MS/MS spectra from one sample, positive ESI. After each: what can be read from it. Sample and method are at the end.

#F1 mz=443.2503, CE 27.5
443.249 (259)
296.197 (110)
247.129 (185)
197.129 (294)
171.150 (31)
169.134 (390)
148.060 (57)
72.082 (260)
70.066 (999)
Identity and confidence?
Low-mass fragments fit 169.134 C9H17N2O+, 148.060 C5H10NO4+.

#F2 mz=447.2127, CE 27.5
430.186 (807) <C23H28NO7+ (NH3 lost)>
302.139 (643) <C17H20NO4+>
296.104 (95)
292.166 (206)
274.144 (816) <C16H20NO3+>
213.123 (126) <C10H17N2O3+>
195.113 (131) <C10H15N2O2+>
181.116 (101)
126.055 (123) <C6H8NO2+>
70.066 (999) <C4H8N+>
Best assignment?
Ion formula probably C23H31N2O7+. Estimated probability 0.83.

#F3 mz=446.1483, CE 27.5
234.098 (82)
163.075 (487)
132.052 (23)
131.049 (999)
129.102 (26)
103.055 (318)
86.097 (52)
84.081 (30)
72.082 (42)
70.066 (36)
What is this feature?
Low-mass fragments fit 103.055 C8H7+, 86.097 C5H12N+.

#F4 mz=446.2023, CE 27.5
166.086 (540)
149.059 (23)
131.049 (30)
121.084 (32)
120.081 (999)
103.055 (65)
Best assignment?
Low-mass fragments fit 120.081 C8H10N+, 103.055 C8H7+. Often a marker: 120.081 (phenylalanine immonium); isomers are possible.

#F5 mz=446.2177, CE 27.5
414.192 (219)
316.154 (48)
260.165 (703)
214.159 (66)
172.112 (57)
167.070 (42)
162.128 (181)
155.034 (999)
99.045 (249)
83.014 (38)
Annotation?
Losses from the precursor: CH4O to 414.192. Tentative formulas, best first: C24H32NO7+ (score 0.78, explains 86%). If C24H32NO7+: peaks explained: 414.192 C23H28NO6+, 316.154 C18H22NO4+, 260.165 C16H22NO2+, 214.159 C15H20N+, 172.112 C12H14N+, 167.070 C9H11O3+, 162.128 C11H16N+, 155.034 C7H7O4+, 99.045 C5H7O2+.

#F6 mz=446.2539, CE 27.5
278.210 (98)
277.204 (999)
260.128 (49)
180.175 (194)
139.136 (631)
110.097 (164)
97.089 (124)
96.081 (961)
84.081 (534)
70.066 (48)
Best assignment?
Tentative formulas, best first: C25H36NO6+ (score 0.79, explains 86%). If C25H36NO6+: assigned ions: 260.128 C15H18NO3+, 180.175 C12H22N+, 110.097 C7H12N+, 96.081 C6H10N+, 84.081 C5H10N+, 70.066 C4H8N+.

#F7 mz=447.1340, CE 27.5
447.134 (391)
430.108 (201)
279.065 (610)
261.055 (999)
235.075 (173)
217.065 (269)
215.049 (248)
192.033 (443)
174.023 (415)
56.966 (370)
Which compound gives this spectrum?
Losses from the precursor: NH3 to 430.108. Tentative formulas, best first: C25H20FN2O5+ (score 0.09, explains 91%).

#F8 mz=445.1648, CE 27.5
323.128 (308) <C20H19O4+>
291.101 (785) <C19H15O3+>
260.083 (134) <C18H12O2+•>
259.075 (222) <C18H11O2+>
248.083 (148) <C17H12O2+•>
231.080 (274) <C17H11O+>
203.085 (191) <C16H11+>
199.075 (227) <C13H11O2+>
161.060 (449) <C10H9O2+>
137.060 (999) <C8H9O2+>
Which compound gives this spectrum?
Ion C27H25O6+, likely [M+H]+ of C27H24O6; structure open. Estimated probability 0.82.

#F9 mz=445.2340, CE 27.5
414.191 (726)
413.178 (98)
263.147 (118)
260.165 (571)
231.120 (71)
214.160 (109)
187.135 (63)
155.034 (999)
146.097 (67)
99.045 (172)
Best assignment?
Losses from the precursor: CH5N to 414.191. Low-mass fragments fit 155.034 C7H7O4+, 146.097 C10H12N+. Tentative formulas, best first: C24H33N2O6+ (score 0.10, explains 75%).

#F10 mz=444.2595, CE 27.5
444.259 (999) <C22H38NO8+ precursor>
426.248 (148) <C22H36NO7+ (H2O lost)>
408.238 (54) <C22H34NO6+ (2 H2O lost)>
111.081 (87) <C7H11O+>
99.045 (40) <C5H7O2+>
86.097 (65) <C5H12N+>
84.081 (47) <C5H10N+>
71.050 (37) <C4H7O+>
70.066 (77) <C4H8N+>
69.034 (52) <C4H5O+>
What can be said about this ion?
Ion C22H38NO8+, likely [M+H]+ of C22H37NO8; structure open. Estimated probability 0.84.

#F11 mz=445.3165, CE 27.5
445.316 (596) <C24H45O7+ precursor>
371.279 (611) <C21H39O5+ (C3H6O2 lost)>
353.269 (416) <C21H37O4+ (C3H8O3 lost)>
315.253 (999) <C18H35O4+>
95.086 (817) <C7H11+>
83.086 (525) <C6H11+>
81.071 (771) <C6H9+>
69.071 (710) <C5H9+>
67.055 (523) <C5H7+>
55.055 (456) <C4H7+>
Identity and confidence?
Ion formula probably C24H45O7+. Estimated probability 0.61.

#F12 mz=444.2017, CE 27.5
444.200 (124) <C24H30NO7+ precursor>
412.175 (317) <C23H26NO6+ (CH4O lost)>
290.175 (207) <C17H24NO3+>
258.149 (249) <C16H20NO2+>
230.154 (197) <C15H20NO+>
188.107 (86) <C12H14NO+>
155.034 (999) <C7H7O4+>
99.045 (130) <C5H7O2+>
69.034 (173) <C4H5O+>
59.050 (74) <C3H7O+>
Best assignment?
Ion C24H30NO7+, likely [M+H]+ of C24H29NO7; structure open. Estimated probability 0.81.

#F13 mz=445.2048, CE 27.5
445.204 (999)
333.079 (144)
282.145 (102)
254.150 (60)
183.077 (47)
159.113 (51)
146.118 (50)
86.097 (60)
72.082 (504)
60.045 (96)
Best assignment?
Low-mass fragments fit 159.113 C7H15N2O2+, 146.118 C7H16NO2+.

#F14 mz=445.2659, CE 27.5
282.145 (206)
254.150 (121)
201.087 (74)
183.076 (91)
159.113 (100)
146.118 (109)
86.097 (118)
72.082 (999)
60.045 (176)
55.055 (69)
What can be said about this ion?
Low-mass fragments fit 159.113 C7H15N2O2+, 146.118 C7H16NO2+.

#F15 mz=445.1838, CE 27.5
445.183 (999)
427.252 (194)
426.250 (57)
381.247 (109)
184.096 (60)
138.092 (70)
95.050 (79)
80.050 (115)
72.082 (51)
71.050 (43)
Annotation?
Low-mass fragments fit 138.092 C8H12NO+.

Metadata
Study organism: Stemona japonica
Mass spectrometer: Q Exactive
Data set: Reference metabolome of Stemona japonica, several tissues, redundant spectra removed
